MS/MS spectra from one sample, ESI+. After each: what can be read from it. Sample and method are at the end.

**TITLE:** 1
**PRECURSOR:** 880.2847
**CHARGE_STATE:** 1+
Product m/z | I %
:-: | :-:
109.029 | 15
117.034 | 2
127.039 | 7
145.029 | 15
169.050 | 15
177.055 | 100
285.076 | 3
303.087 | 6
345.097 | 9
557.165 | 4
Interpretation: Tentatively COc1cc(C=CC(=O)OCC2OC(COC(C)=O)(OC3OC(COC(C)=O)C(O)C(OC(C)=O)C3OC(C)=O)C(OC(=O)C=Cc3ccc(O)c(OC)c3)C2O)ccc1O or a related isomer (C40H46O21, [M+NH4]+). Class: Carboxylic acids and derivatives. RT = 7.2 min.
Structure candidates for C40H46O21 [M+NH4]+, most likely first: COc1cc(C=CC(=O)OCC2OC(COC(C)=O)(OC3OC(COC(C)=O)C(OC(C)=O)C(O)C3OC(C)=O)C(OC(=O)C=Cc3ccc(O)c(OC)c3)C2O)ccc1O: 0.30; COc1cc(C=CC(=O)OCC2OC(COC(C)=O)(OC3OC(COC(C)=O)C(O)C(OC(C)=O)C3OC(C)=O)C(OC(=O)C=Cc3ccc(O)c(OC)c3)C2O)ccc1O: 0.19; COc1cc(C=CC(=O)OCC2OC(COC(C)=O)(OC3OC(COC(C)=O)C(OC(C)=O)C(OC(C)=O)C3O)C(OC(=O)C=Cc3ccc(O)c(OC)c3)C2O)ccc1O: 0.09; not listed: 0.42
Fragment ions: 109.029 C6H5O2+; 127.039 C6H7O3+; 145.029 C9H5O2+; 169.050 C8H9O4+; 177.055 C10H9O3+; 303.087 C16H15O6+; 345.097 C18H17O7+

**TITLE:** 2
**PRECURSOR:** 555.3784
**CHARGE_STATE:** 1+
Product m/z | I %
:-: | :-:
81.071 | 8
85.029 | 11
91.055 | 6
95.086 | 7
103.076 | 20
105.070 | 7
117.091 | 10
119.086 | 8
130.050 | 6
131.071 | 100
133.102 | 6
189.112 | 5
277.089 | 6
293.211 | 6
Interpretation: Small ions: 133.102 C10H13+, 131.071 C6H11O3+, 130.050 C5H8NO3+, 119.086 C9H11+, 117.091 C6H13O2+, 105.070 C8H9+, 103.076 C5H11O2+, 95.086 C7H11+, 91.055 C7H7+, 85.029 C4H5O2+, 81.071 C6H9+. Tentative formulas, best first: C33H51N2O5+ (100% of fragment height). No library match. RT = 7.2 min

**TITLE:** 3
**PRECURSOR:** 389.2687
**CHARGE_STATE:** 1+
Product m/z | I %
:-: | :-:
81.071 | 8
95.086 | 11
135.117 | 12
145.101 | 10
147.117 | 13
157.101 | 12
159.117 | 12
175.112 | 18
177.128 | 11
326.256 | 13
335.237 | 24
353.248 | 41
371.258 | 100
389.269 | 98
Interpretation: Composition C24H37O4+; not identified further. Class: Steroids and steroid derivatives. This scan alone may not settle the call. RT = 7.2 min.
Fragment ions: 81.071 C6H9+; 95.086 C7H11+; 135.117 C10H15+; 145.101 C11H13+; 147.117 C11H15+; 157.101 C12H13+; 159.117 C12H15+; 175.112 C12H15O+; 177.128 C12H17O+; 335.237 C24H31O+ (3 H2O lost); 353.248 C24H33O2+ (2 H2O lost); 371.258 C24H35O3+ (H2O lost); 389.269 C24H37O4+ precursor

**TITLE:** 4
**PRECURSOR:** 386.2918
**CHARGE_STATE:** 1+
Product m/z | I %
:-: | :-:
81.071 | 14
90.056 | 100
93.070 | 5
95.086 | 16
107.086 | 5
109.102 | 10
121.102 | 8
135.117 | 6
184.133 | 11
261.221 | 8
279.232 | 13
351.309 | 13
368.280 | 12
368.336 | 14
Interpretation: A weak lead: FA 18:1;O2 amide of alanine, C21H39NO5, [M+H]+. RT = 7.2 min.
Fragment ions: 81.071 C6H9+; 90.056 C3H8NO2+; 93.070 C7H9+; 95.086 C7H11+; 107.086 C8H11+; 109.102 C8H13+; 135.117 C10H15+; 184.133 C10H18NO2+; 261.221 C18H29O+ (C3H11NO4 lost); 279.232 C18H31O2+ (C3H9NO3 lost); 368.280 C21H38NO4+ (H2O lost)

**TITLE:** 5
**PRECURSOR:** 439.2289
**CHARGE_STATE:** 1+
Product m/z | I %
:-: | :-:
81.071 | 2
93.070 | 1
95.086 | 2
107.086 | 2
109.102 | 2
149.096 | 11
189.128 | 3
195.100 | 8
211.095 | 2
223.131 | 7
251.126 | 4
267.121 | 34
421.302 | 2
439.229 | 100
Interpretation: Likely formula C21H36O8 ([M+Na]+, ion C21H36NaO8+). RT = 7.2 min.
Fragment ions: 81.071 C6H9+; 93.070 C7H9+; 95.086 C7H11+; 107.086 C8H11+; 109.102 C8H13+; 149.096 C10H13O+; 189.128 C13H17O+; 195.100 C9H16NaO3+; 211.095 C9H16NaO4+; 223.131 C11H20NaO3+; 251.126 C12H20NaO4+ (C9H16O4 lost); 267.121 C12H20NaO5+ (C9H16O3 lost); 439.229 C21H36NaO8+ precursor

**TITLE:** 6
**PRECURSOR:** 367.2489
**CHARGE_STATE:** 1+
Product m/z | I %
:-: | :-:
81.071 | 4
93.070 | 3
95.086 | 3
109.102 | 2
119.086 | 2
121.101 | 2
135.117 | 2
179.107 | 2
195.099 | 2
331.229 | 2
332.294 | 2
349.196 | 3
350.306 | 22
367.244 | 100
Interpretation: Small ions: 135.117 C10H15+, 119.086 C9H11+, 109.102 C8H13+, 95.086 C7H11+, 93.070 C7H9+, 81.071 C6H9+. Formula: undetermined. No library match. RT = 7.3 min

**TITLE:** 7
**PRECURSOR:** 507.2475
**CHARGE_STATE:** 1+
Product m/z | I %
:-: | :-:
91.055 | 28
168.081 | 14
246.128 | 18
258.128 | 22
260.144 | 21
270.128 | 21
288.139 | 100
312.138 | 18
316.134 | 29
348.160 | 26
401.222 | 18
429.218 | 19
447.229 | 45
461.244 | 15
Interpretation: Mass differences fit CH2O2 to 461.244, C2H4O2 to 447.229. Small ions: 91.055 C7H7+. Commonly read as 91.055 (benzyl or tropylium), though other structures fit. Tentative formulas, best first: C29H35N2O6+ (93% of fragment height). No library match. RT = 7.3 min

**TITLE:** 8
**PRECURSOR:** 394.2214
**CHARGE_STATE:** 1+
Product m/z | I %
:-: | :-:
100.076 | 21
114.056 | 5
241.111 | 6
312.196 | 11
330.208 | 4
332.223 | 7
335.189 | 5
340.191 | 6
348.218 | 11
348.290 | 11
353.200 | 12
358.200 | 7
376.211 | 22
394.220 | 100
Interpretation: Mass differences fit H2O to 376.211, 2 H2O to 358.200, 3 H2O to 340.191. Small ions: 114.056 C5H8NO2+, 100.076 C5H10NO+. Formula: undetermined. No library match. RT = 7.3 min

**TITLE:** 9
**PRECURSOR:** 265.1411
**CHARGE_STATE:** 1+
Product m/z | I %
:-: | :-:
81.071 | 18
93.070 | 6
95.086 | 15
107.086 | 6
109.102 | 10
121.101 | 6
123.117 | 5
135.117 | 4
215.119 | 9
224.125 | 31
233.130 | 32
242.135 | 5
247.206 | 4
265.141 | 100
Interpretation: Best ion formula, uncertain: C13H22NaO4+. RT = 7.4 min

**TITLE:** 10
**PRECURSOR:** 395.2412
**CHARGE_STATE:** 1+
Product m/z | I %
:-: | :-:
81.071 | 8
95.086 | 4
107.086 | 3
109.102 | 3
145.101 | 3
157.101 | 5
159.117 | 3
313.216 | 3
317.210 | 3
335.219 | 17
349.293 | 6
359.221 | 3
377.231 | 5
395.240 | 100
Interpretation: Likely formula C20H36O6 ([M+Na]+, ion C20H36NaO6+). RT = 7.4 min.
Fragment ions: 81.071 C6H9+; 95.086 C7H11+; 107.086 C8H11+; 109.102 C8H13+; 145.101 C11H13+; 157.101 C12H13+; 159.117 C12H15+; 317.210 C18H30NaO3+ (C2H6O3 lost); 335.219 C18H32NaO4+ (C2H4O2 lost); 377.231 C20H34NaO5+ (H2O lost); 395.240 C20H36NaO6+ precursor

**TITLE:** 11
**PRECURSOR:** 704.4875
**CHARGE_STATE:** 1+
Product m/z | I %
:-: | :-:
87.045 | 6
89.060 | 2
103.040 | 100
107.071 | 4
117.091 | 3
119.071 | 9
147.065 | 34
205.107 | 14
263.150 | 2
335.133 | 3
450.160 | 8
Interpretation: Tentative formulas, best first: C37H71NO9P+ (89% of fragment height); C44H66NO6+ (86% of fragment height). Top candidate: [M+H]+ of C37H70NO9P. Assuming C37H71NO9P+: fragments: 205.107 C9H17O5+, 147.065 C6H11O4+, 119.071 C5H11O3+, 103.040 C4H7O3+, 87.045 C4H7O2+. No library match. RT = 7.4 min

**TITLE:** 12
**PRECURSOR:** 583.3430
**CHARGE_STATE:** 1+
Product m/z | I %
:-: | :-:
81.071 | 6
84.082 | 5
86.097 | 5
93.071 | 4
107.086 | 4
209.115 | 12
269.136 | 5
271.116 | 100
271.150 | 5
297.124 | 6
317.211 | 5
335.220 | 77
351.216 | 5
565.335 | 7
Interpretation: Small ions: 84.082 C5H10N+, 81.071 C6H9+. Formula: undetermined. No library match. RT = 7.4 min

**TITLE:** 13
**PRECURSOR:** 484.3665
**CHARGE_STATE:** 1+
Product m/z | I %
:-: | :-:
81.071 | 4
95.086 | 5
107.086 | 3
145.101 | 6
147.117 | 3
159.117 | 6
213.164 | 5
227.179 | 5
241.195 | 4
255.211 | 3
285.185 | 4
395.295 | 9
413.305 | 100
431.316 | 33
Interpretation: Likely CC(CCCC(CO)C(=O)O)C1CCC2C3C(O)CC4CC(O)CCC4(C)C3CC(O)C12C or a close isomer (C27H46O6, [M+NH4]+). Class: Steroids and steroid derivatives. RT = 7.5 min.
Structure candidates for C27H46O6 [M+NH4]+, most likely first: CC(CCC(O)C(C)C(=O)O)C1CCC2C3C(O)CC4CC(O)CCC4(C)C3CC(O)C12C: 0.09; CC(CCCC(CO)C(=O)O)C1CCC2C3C(O)CC4CC(O)CCC4(C)C3CC(O)C12C: 0.08; CC(CCCC(C)C1CCC2C3C(O)CC4CC(O)CC(O)C4(C)C3CC(O)C12C)C(=O)O: 0.03; not listed: 0.80
Fragment ions: 95.086 C7H11+; 145.101 C11H13+; 159.117 C12H15+; 213.164 C16H21+; 227.179 C17H23+; 241.195 C18H25+; 395.295 C27H39O2+ (H11NO4 lost); 413.305 C27H41O3+ (H9NO3 lost); 431.316 C27H43O4+ (2 H2O + NH3 lost)

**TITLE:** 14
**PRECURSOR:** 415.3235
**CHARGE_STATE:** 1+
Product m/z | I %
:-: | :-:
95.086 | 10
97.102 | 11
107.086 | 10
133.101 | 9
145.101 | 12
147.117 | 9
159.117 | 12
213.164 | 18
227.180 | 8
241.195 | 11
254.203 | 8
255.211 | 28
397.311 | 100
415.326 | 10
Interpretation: Tentatively CC(CCCC(C)C1C(O)CC2C3C(O)CC4CC(O)CCC4(C)C3CCC21C)C(=O)O or a related isomer (C27H46O5, [M+H-2H2O]+). Class: Steroids and steroid derivatives. RT = 7.5 min.
Structure candidates for C27H46O5 [M+H-2H2O]+, most likely first: CC(CCCC(C)C1C(O)CC2C3C(O)CC4CC(O)CCC4(C)C3CCC21C)C(=O)O: 0.23; trihydroxycholestanoic acid, CC(CCCC(C)C1CCC2C3C(O)CC4CC(O)CCC4(C)C3CC(O)C12C)C(=O)O: 0.11; CC(CCCC(C)C1CC(O)C2C3C(O)CC4CC(O)CCC4(C)C3CCC12C)C(=O)O: 0.05; 1beta,3alpha,7alpha-trihydroxy-5beta-cholestan-26-oic acid, CC(CCCC(C)C1CCC2C3C(O)CC4CC(O)CC(O)C4(C)C3CCC12C)C(=O)O: 0.03; not listed: 0.58
Fragment ions: 95.086 C7H11+; 97.102 C7H13+; 107.086 C8H11+; 133.101 C10H13+; 145.101 C11H13+; 147.117 C11H15+; 159.117 C12H15+; 213.164 C16H21+; 227.180 C17H23+ (C10H20O3 lost); 241.195 C18H25+ (C9H18O3 lost); 255.211 C19H27+ (C8H16O3 lost); 397.311 C27H41O2+ (H2O lost); 415.326 C27H43O3+ precursor

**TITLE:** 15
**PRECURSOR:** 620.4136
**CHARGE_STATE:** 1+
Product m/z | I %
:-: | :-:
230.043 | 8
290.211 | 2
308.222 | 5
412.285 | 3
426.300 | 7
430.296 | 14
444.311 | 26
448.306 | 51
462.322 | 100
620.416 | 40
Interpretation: Tentative formulas, best first: C35H58NO8+ (98% of fragment height); C33H59NNaO8+ (98% of fragment height). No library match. RT = 7.6 min

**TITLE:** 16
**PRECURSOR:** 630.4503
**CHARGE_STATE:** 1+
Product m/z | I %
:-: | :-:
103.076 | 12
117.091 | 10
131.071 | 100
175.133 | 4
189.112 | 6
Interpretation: Tentative formulas, best first: C34H65NO7P+ (100% of fragment height). Top candidate: [M+H]+ of C34H64NO7P. Assuming C34H65NO7P+: fragment formulas: 189.112 C9H17O4+, 175.133 C9H19O3+, 131.071 C6H11O3+, 117.091 C6H13O2+, 103.076 C5H11O2+. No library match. RT = 7.6 min

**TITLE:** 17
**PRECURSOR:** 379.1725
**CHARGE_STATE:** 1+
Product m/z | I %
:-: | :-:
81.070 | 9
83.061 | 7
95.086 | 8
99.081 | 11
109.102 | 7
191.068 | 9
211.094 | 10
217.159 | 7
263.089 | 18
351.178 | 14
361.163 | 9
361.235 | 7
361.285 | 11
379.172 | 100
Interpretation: Mass differences fit H2O to 361.163, CO to 351.178. Small ions: 109.102 C8H13+, 99.081 C6H11O+, 95.086 C7H11+, 83.061 C4H7N2+, 81.070 C6H9+. Formula: undetermined. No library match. RT = 7.6 min

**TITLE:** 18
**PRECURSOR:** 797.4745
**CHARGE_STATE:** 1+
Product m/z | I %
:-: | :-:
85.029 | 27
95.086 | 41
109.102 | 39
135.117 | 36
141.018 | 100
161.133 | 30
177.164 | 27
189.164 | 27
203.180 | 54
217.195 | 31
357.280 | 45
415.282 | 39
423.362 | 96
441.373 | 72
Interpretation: Small ions: 161.133 C12H17+, 135.117 C10H15+, 109.102 C8H13+, 95.086 C7H11+, 85.029 C4H5O2+. Formula: undetermined. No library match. RT = 7.6 min

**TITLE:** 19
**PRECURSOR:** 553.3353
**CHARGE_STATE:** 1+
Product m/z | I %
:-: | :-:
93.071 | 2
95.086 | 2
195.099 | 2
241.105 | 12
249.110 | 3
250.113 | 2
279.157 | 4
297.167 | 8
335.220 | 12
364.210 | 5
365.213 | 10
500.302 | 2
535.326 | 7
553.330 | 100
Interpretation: Mass differences fit H2O to 535.326. Small ions: 95.086 C7H11+, 93.071 C7H9+. Formula: undetermined. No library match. RT = 7.6 min

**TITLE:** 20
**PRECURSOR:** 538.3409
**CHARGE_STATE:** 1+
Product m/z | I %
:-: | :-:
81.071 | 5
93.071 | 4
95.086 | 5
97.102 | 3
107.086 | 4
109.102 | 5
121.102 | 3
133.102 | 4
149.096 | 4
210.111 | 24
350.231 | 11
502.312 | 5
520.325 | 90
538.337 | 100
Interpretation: Small ions: 109.102 C8H13+, 95.086 C7H11+, 81.071 C6H9+. Formula: undetermined. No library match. RT = 7.7 min

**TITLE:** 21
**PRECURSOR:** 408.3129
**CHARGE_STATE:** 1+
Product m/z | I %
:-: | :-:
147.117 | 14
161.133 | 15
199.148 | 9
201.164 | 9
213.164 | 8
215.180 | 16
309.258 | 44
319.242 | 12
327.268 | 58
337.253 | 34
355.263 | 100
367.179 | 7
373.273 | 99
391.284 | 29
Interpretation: Tentatively 12-Ketolithocholic acid, CC(CCC(=O)O)C1CCC2C3CCC4CC(O)CCC4(C)C3CC(=O)C12C (C24H38O4, [M+NH4]+). Class: Steroids and steroid derivatives. RT = 7.7 min.
Structure candidates for C24H38O4 [M+NH4]+, most likely first: 12-Ketolithocholic acid, CC(CCC(=O)O)C1CCC2C3CCC4CC(O)CCC4(C)C3CC(=O)C12C: 0.56; 7beta-Hydroxy-12-oxo-5beta-cholan-24-oic Acid, CC(CCC(=O)O)C1CCC2C3C(O)CC4CCCCC4(C)C3CC(=O)C12C: 0.07; 3a,7k-chenodeoxy-cholic-acid, CC(CCC(=O)O)C1CCC2C3C(=O)CC4CC(O)CCC4(C)C3CCC12C: 0.06; not listed: 0.31
Fragment ions: 147.117 C11H15+; 161.133 C12H17+; 199.148 C15H19+; 201.164 C15H21+; 213.164 C16H21+ (C8H21NO4 lost); 215.180 C16H23+ (C8H19NO4 lost); 309.258 C23H33+ (CH9NO4 lost); 319.242 C24H31+ (H11NO4 lost); 327.268 C23H35O+ (CH7NO3 lost); 337.253 C24H33O+ (H9NO3 lost); 355.263 C24H35O2+ (2 H2O + NH3 lost); 373.273 C24H37O3+ (H2O + NH3 lost); 391.284 C24H39O4+ (NH3 lost)

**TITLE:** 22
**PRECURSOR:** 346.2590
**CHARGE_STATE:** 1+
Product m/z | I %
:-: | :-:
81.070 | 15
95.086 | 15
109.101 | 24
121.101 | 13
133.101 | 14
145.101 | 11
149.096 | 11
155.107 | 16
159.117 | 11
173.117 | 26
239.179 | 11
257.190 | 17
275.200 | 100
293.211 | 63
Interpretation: A weak lead: FA 18:2;O3, C18H32O5, [M+NH4]+. RT = 7.7 min.
Fragment ions: 81.070 C6H9+; 95.086 C7H11+; 109.101 C8H13+; 133.101 C10H13+; 145.101 C11H13+; 149.096 C10H13O+ (C8H23NO4 lost); 155.107 C9H15O2+ (C9H21NO3 lost); 159.117 C12H15+ (C6H21NO5 lost); 173.117 C9H17O3+ (C9H19NO2 lost); 257.190 C18H25O+ (H11NO4 lost); 275.200 C18H27O2+ (H9NO3 lost); 293.211 C18H29O3+ (2 H2O + NH3 lost)

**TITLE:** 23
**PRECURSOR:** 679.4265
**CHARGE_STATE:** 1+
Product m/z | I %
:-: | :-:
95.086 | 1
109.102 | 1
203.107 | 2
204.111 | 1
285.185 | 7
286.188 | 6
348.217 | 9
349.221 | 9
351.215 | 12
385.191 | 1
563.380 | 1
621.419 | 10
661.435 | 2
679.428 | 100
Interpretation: Small ions: 109.102 C8H13+, 95.086 C7H11+. Formula: undetermined. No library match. RT = 7.8 min

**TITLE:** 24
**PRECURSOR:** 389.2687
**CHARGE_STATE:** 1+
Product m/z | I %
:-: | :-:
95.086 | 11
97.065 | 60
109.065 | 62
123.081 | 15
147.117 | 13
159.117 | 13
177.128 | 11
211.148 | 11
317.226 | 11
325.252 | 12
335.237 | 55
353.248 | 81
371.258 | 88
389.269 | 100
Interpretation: Tentatively 12beta-Hydroxy-3-oxochol-4-en-24-oic Acid, CC(CCC(=O)O)C1CCC2C3CCC4=CC(=O)CCC4(C)C3CC(O)C12C or a related isomer (C24H36O4, [M+H]+). Class: Steroids and steroid derivatives. RT = 7.8 min.
Structure candidates for C24H36O4 [M+H]+, most likely first: 12beta-Hydroxy-3-oxochol-4-en-24-oic Acid, CC(CCC(=O)O)C1CCC2C3CCC4=CC(=O)CCC4(C)C3CC(O)C12C: 0.34; 6beta-Hydroxy-3-oxochol-4-en-24-oic Acid, CC(CCC(=O)O)C1CCC2C3CC(O)C4=CC(=O)CCC4(C)C3CCC12C: 0.05; not listed: 0.61
Fragment ions: 95.086 C7H11+; 97.065 C6H9O+; 109.065 C7H9O+; 123.081 C8H11O+; 147.117 C11H15+; 159.117 C12H15+; 177.128 C12H17O+; 211.148 C16H19+ (C8H18O4 lost); 317.226 C24H29+ (H8O4 lost); 325.252 C23H33O+ (CH2O2 + H2O lost); 335.237 C24H31O+ (3 H2O lost); 353.248 C24H33O2+ (2 H2O lost); 371.258 C24H35O3+ (H2O lost); 389.269 C24H37O4+ precursor

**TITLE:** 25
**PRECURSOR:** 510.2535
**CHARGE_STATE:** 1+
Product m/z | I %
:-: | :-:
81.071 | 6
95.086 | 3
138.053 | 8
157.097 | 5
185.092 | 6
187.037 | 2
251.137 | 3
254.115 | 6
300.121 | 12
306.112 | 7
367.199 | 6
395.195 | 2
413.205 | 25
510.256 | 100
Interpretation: Small ions: 95.086 C7H11+, 81.071 C6H9+. Formula: undetermined. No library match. RT = 7.8 min

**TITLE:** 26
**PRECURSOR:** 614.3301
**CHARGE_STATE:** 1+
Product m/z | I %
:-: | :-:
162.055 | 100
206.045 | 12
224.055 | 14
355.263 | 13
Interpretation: Best ion formula, uncertain: C34H48NO9+. This ion alone may not settle the call. RT = 7.9 min.
Fragment ions: 162.055 C9H8NO2+; 206.045 C10H8NO4+; 224.055 C10H10NO5+; 355.263 C24H35O2+

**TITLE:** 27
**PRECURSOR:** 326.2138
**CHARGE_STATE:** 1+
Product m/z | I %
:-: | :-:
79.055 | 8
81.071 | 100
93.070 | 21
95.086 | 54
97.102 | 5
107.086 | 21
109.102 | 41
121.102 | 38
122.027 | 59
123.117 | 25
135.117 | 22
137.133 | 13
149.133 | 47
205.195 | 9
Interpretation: Likely S-farnesylcysteine, CC(C)=CCCC(C)=CCCC(C)=CCSCC(N)C(=O)O (C18H31NO2S, [M+H]+). Class: Prenol lipids. RT = 7.9 min.
Structure candidates for C18H31NO2S [M+H]+, most likely first: S-farnesylcysteine, CC(C)=CCCC(C)=CCCC(C)=CCSCC(N)C(=O)O: 0.70; CC(C)=CCCC(C)=CCCC(C)=CCNC(CS)C(=O)O: 0.08; not listed: 0.22
Fragment ions: 79.055 C6H7+; 81.071 C6H9+; 93.070 C7H9+; 95.086 C7H11+; 97.102 C7H13+; 107.086 C8H11+; 109.102 C8H13+; 122.027 C3H8NO2S+; 123.117 C9H15+ from *C=C(C)CCC=C(C)C; 135.117 C10H15+ (C8H17NO2S lost); 137.133 C10H17+ from *CC=C(C)CCC=C(C)C; 149.133 C11H17+ (C7H15NO2S lost); 205.195 C15H25+ from *CC=C(C)CCC=C(C)CCC=C(C)C

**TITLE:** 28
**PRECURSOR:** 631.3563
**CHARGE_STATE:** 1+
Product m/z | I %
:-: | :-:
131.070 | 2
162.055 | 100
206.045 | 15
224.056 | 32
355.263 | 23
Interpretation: Likely formula C34H47NO9 ([M+NH4]+, ion C34H51N2O9+). Class: Steroids and steroid derivatives. RT = 7.9 min.
Fragment ions: 162.055 C9H8NO2+; 206.045 C10H8NO4+; 224.056 C10H10NO5+; 355.263 C24H35O2+

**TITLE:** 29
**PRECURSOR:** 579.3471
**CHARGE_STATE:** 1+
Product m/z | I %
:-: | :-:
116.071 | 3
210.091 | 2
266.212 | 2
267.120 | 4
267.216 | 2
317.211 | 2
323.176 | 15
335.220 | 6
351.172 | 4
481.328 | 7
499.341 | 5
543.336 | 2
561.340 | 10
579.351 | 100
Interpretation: Small ions: 116.071 C5H10NO2+. Formula: undetermined. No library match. RT = 7.9 min

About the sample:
Organism or sample type: Mus musculus
Instrument: Q Exactive
Study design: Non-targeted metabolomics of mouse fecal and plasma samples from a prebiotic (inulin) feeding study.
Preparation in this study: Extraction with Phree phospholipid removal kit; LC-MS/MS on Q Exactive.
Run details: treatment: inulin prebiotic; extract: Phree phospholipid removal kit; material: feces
Dataset: Plasma and Fecal Samples
